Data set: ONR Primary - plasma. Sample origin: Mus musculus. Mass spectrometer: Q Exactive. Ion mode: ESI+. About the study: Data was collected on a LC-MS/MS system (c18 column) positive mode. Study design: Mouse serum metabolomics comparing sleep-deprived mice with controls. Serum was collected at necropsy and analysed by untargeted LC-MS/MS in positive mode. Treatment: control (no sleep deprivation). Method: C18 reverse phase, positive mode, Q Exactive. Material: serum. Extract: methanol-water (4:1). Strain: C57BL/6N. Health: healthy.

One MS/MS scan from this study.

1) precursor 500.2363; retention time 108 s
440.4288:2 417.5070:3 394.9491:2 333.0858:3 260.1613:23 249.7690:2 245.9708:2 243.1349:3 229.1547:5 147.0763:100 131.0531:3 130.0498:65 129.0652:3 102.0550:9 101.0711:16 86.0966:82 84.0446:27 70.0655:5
By mass alone: 147.0763 C5H11N2O3+, 130.0498 C5H8NO3+, 102.0550 C4H8NO2+, 101.0711 C4H9N2O+, 86.0966 C5H12N+, 84.0446 C4H6NO+. Commonly read as 86.0966 (leucine or isoleucine immonium), 84.0446 (glutamate or glutamine fragment), though other structures fit. Ranked ion formulas (unconfirmed): C24H35N3NaO7+, score 0.09. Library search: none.
